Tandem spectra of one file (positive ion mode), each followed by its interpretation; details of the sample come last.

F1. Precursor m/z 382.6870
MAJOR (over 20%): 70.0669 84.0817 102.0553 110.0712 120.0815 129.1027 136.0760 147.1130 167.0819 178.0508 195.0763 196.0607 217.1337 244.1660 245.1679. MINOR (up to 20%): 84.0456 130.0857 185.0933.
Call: By mass alone: 147.1130 C6H15N2O2+, 129.1027 C6H13N2O+, 84.0817 C5H10N+. Commonly read as 84.0817 (lysine or pipecolate immonium), though other structures fit. tR 152 s.

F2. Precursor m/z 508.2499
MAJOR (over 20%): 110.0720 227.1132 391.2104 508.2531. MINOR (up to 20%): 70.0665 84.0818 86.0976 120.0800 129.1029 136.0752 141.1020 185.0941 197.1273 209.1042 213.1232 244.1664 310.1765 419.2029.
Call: Likely formula C22H33N7O7 ([M+H]+, ion C22H34N7O7+). A better scan would help confirm this. Estimated probability 0.72. tR 147 s.
Chance of each structure for C22H33N7O7 [M+H]+: CC(C)CC(NC(=O)CNC(=O)C1CCC(=O)N1)C(=O)NC(Cc1cnc[nH]1)C(=O)NC(C)C(=O)O (in silico): 0.09 | CCC(C)C(NC(=O)CNC(=O)C1CCC(=O)N1)C(=O)NC(Cc1cnc[nH]1)C(=O)NC(C)C(=O)O (in silico): 0.05 | not listed: 0.86

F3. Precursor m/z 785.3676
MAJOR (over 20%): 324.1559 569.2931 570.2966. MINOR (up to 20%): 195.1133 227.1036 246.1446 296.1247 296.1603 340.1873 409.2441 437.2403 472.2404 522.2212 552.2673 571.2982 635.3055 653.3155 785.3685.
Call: Best ion formula, uncertain: C33H53N8O14+. Estimated probability 0.51. tR 151 s.

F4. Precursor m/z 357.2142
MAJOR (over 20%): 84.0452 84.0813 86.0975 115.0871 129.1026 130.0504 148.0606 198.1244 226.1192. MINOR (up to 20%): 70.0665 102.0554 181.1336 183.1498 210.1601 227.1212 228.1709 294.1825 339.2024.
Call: Neutral losses: C5H7NO3 to 228.1709. Likely formula C16H28N4O5 ([M+H]+, ion C16H29N4O5+). Estimated probability 0.89. tR 153 s.
Chance of each structure for C16H28N4O5 [M+H]+: Pro-Gln-Ile, CCC(C)C(NC(=O)C(CCC(N)=O)NC(=O)C1CCCN1)C(=O)O: 0.16 | not listed: 0.84

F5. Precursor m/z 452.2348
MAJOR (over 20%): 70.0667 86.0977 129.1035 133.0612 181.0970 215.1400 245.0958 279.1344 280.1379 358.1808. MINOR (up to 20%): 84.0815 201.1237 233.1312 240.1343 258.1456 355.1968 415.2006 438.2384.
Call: By mass alone: 129.1035 C6H13N2O+, 84.0815 C5H10N+. Commonly read as 84.0815 (lysine or pipecolate immonium), though other structures fit. tR 152 s.

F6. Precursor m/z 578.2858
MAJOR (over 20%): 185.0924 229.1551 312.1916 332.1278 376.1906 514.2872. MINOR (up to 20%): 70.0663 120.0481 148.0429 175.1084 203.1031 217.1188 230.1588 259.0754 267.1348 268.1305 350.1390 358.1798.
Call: Likely formula C24H43N5O9S ([M+H]+, ion C24H44N5O9S+). Estimated probability 0.86. tR 148 s.

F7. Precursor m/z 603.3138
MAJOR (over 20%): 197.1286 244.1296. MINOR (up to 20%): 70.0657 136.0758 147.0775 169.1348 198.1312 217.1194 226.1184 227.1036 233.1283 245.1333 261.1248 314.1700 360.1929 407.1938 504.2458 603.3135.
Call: [M+H]+ of C29H42N6O8; probably CC(C)C(N)C(=O)N1CCCC1C(=O)NC(Cc1ccc(O)cc1)C(=O)N1CCCC1C(=O)NC(CCC(N)=O)C(=O)O or a near isomer. Class: Polypeptides. Estimated probability 0.76. tR 152 s.
Chance of each structure for C29H42N6O8 [M+H]+: CC(C)C(N)C(=O)N1CCCC1C(=O)NC(Cc1ccc(O)cc1)C(=O)N1CCCC1C(=O)NC(CCC(N)=O)C(=O)O: 0.76 | not listed: 0.24

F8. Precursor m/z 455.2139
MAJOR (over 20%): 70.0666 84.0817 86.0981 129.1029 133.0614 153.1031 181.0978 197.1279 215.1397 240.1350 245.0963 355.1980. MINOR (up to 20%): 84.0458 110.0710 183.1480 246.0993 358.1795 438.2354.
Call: Likely formula C20H30N4O8 ([M+H]+, ion C20H31N4O8+). A better scan would help confirm this. Estimated probability 0.86. tR 151 s.
Chance of each structure for C20H30N4O8 [M+H]+: CC(C)C(NC(=O)C1CCCN1C(=O)C(CCC(=O)O)NC(=O)C1CCC(=O)N1)C(=O)O (in silico): 0.13 | not listed: 0.87

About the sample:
Source: Akkermansia muciniphila
Instrument: impact HD
Extract: methanol-water (4:1)
Dataset: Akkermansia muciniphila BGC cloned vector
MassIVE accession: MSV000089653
